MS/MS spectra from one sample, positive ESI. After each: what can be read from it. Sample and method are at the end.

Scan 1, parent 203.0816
185.071:100[C11H9N2O+ loss of H2O] 203.081:47[C11H11N2O2+ (precursor)] 186.074:20 82.029:19[C4H4NO+ loss of C7H7NO] 130.063:16 130.041:14[C9H6O+•] 116.047:13 57.070:12 184.064:9 76.034:8 77.040:8 124.036:8 140.051:8 102.092:7 89.038:7[C7H5+ loss of C4H6N2O2] 175.051:7[C9H7N2O2+ loss of C2H4] 118.052:6 144.929:6 155.062:6 157.050:6 159.065:6 129.064:5
Result: [M+H]+ of C11H10N2O2, probably Vasicinone, O=c1c2ccccc2nc2n1CCC2O. Class: Diazanaphthalenes. A better scan would help confirm this. Confidence 0.81. RT = 849 s.
Possible structures for C11H10N2O2 [M+H]+ (probability): Vasicinone, O=c1c2ccccc2nc2n1CCC2O, p=0.81; none of these, p=0.19

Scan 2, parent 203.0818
185.071:100[C11H9N2O+ loss of H2O] 203.082:55[C11H11N2O2+ (precursor)] 77.038:14[C6H5+ phenyl] 130.041:12[C9H6O+•] 130.066:10[C9H8N+ loss of C2H3NO2] 120.047:6 82.030:5 97.996:5 103.043:5 162.971:4 106.070:4 167.059:4
Result: [M+H]+ of C11H10N2O2, probably Vasicinone, O=c1c2ccccc2nc2n1CCC2O. A better scan would help confirm this. Confidence 0.83. RT = 835 s.
Possible structures for C11H10N2O2 [M+H]+ (probability): Vasicinone, O=c1c2ccccc2nc2n1CCC2O, p=0.83; none of these, p=0.17

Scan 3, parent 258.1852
258.186:100[C17H24NO+ (precursor)] 172.075:24[C11H10NO+ loss of C6H14] 159.068:22[C10H9NO+•] 130.065:12[C9H8N+ loss of C8H16O] 160.070:4 120.045:4[C7H6NO+ loss of C10H18] 158.060:2[C10H8NO+ loss of C7H16] 173.079:2 145.052:2 68.012:2 144.045:2[C9H6NO+ loss of C8H18]
Result: Tentatively 2-n-octyl-4-hydroxyquinoline, CCCCCCCCc1cc(=O)c2ccccc2[nH]1 (C17H23NO, [M+H]+). Class: Quinolines and derivatives. Confidence 0.69. RT = 843 s.
Possible structures for C17H23NO [M+H]+ (probability): 2-n-octyl-4-hydroxyquinoline, CCCCCCCCc1cc(=O)c2ccccc2[nH]1, p=0.69; 2-(6-methylheptyl)-1H-quinolin-4-one, CC(C)CCCCCc1cc(=O)c2ccccc2[nH]1, p=0.03; none of these, p=0.28

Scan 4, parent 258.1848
258.186:100[C17H24NO+ (precursor)] 159.067:35[C10H9NO+•] 172.075:17[C11H10NO+ loss of C6H14] 130.066:12[C9H8N+ loss of C8H16O] 160.075:6 144.045:5[C9H6NO+ loss of C8H18] 92.062:5[C7H8+•] 131.075:5 120.046:5 173.077:4 186.092:3[C12H12NO+ loss of C5H12] 185.079:3 121.047:3 184.075:3 234.950:2 116.048:2 93.057:2 165.088:2 161.958:2 77.004:2 115.054:2[C9H7+ loss of C8H17NO] 158.060:2[C10H8NO+ loss of C7H16]
Result: Likely formula C17H23NO ([M+H]+, ion C17H24NO+). A better scan would help confirm this. Confidence 0.78. RT = 841 s.
Possible structures for C17H23NO [M+H]+ (probability): 2-n-octyl-4-hydroxyquinoline, CCCCCCCCc1cc(=O)c2ccccc2[nH]1, p=0.12; 2-(5-methylheptyl)-1H-quinolin-4-one, CCC(C)CCCCc1cc(=O)c2ccccc2[nH]1, p=0.06; none of these, p=0.82

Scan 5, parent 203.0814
185.072:100[C11H9N2O+ loss of H2O] 203.081:51[C11H11N2O2+ (precursor)] 77.040:28 117.061:15 130.064:15 104.048:14 147.055:11[C8H7N2O+ loss of C3H4O] 51.023:11[C4H3+ loss of C7H8N2O2] 167.055:11 96.939:11 139.042:10 56.964:9 115.061:9 130.032:8 184.076:8 81.044:7[C4H5N2+ loss of C7H6O2] 120.045:7[C7H6NO+ loss of C4H5NO] 112.072:7 140.051:7 186.072:6 168.024:5
Result: [M+H]+ of C11H10N2O2, probably Vasicinone, O=c1c2ccccc2nc2n1CCC2O. Class: Diazanaphthalenes. Confidence 0.71. RT = 836 s.
Possible structures for C11H10N2O2 [M+H]+ (probability): Vasicinone, O=c1c2ccccc2nc2n1CCC2O, p=0.71; none of these, p=0.29

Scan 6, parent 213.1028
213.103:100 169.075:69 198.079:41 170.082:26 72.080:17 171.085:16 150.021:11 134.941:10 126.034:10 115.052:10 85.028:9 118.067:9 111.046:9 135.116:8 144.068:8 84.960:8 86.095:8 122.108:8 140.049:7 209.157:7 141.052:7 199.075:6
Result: Likely formula C13H12N2O ([M+H]+, ion C13H13N2O+). RT = 848 s

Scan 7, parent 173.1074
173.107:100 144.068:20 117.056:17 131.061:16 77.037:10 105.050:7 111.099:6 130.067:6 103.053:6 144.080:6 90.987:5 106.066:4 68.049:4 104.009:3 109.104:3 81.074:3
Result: The ion is C11H13N2+. A better scan would help confirm this. RT = 840 s

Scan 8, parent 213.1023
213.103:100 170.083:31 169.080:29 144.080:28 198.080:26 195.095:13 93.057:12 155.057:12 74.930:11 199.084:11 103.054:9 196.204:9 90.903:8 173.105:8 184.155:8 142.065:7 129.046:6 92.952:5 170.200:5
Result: Likely formula C13H12N2O ([M+H]+, ion C13H13N2O+). RT = 848 s

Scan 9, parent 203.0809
185.071:100[C11H9N2O+ loss of H2O] 203.082:61[C11H11N2O2+ (precursor)] 186.075:12 77.037:11 155.061:6[C10H7N2+ loss of CH4O2] 130.066:6[C9H8N+ loss of C2H3NO2] 157.077:4[C10H9N2+ loss of CH2O2]
Result: Tentatively Vasicinone, O=c1c2ccccc2nc2n1CCC2O (C11H10N2O2, [M+H]+). Class: Diazanaphthalenes. Confidence 0.65. RT = 847 s.
Possible structures for C11H10N2O2 [M+H]+ (probability): Vasicinone, O=c1c2ccccc2nc2n1CCC2O, p=0.65; none of these, p=0.35

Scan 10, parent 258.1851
258.185:100[C17H24NO+ (precursor)] 159.068:25[C10H9NO+•] 172.075:15[C11H10NO+ loss of C6H14] 130.065:10[C9H8N+ loss of C8H16O] 158.060:4[C10H8NO+ loss of C7H16] 120.045:4[C7H6NO+ loss of C10H18] 173.079:3 160.071:2 145.052:1
Result: Tentatively 2-n-octyl-4-hydroxyquinoline, CCCCCCCCc1cc(=O)c2ccccc2[nH]1 (C17H23NO, [M+H]+). Class: Quinolines and derivatives. Confidence 0.69. RT = 843 s.
Possible structures for C17H23NO [M+H]+ (probability): 2-n-octyl-4-hydroxyquinoline, CCCCCCCCc1cc(=O)c2ccccc2[nH]1, p=0.69; 2-(6-methylheptyl)-1H-quinolin-4-one, CC(C)CCCCCc1cc(=O)c2ccccc2[nH]1, p=0.03; none of these, p=0.28

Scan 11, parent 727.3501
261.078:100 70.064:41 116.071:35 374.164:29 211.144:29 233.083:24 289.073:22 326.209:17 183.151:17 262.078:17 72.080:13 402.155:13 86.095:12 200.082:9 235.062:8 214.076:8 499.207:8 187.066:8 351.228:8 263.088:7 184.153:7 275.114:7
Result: Small ions: 116.071 C5H10NO2+. No formula scored well. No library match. RT = 837 s

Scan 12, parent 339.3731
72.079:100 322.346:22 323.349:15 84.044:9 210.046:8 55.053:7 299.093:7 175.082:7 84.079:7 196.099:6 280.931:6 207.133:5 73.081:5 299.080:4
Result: Best ion formula, uncertain: C22H47N2+. A better scan would help confirm this. RT = 840 s

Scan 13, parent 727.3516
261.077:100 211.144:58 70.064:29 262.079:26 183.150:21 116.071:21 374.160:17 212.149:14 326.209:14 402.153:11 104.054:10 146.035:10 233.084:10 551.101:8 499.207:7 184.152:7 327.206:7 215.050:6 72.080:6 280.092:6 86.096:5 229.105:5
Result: Small ions: 86.096 C5H12N+, 70.064 C4H8N+. Often a marker: 70.064 (proline immonium); isomers are possible. No formula scored well. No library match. RT = 836 s

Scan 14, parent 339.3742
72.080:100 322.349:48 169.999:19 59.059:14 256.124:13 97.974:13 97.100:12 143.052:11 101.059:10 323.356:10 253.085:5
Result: Best ion formula, uncertain: C22H47N2+. A better scan would help confirm this. RT = 843 s

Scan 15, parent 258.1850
258.185:100[C17H24NO+ (precursor)] 159.068:28[C10H9NO+•] 172.076:15[C11H10NO+ loss of C6H14] 130.065:7[C9H8N+ loss of C8H16O] 158.060:3[C10H8NO+ loss of C7H16] 120.045:3[C7H6NO+ loss of C10H18] 173.078:3 68.012:2 160.072:1 144.044:1[C9H6NO+ loss of C8H18] 131.069:1 145.052:1
Result: Tentatively 2-n-octyl-4-hydroxyquinoline, CCCCCCCCc1cc(=O)c2ccccc2[nH]1 (C17H23NO, [M+H]+). Confidence 0.69. RT = 844 s.
Possible structures for C17H23NO [M+H]+ (probability): 2-n-octyl-4-hydroxyquinoline, CCCCCCCCc1cc(=O)c2ccccc2[nH]1, p=0.69; 2-(6-methylheptyl)-1H-quinolin-4-one, CC(C)CCCCCc1cc(=O)c2ccccc2[nH]1, p=0.03; none of these, p=0.28

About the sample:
Organism: Pseudomonas aeruginosa
Mass spectrometer: timsTOF Pro
Preparation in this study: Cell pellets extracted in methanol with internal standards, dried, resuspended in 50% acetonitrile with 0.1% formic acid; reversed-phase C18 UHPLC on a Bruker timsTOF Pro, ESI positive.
Extract: methanol
Medium: LB medium
Method: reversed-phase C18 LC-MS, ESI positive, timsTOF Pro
Material: bacterial cell pellet
Strain: isolate ZG8510487
Time: grown to OD600 about 2
Data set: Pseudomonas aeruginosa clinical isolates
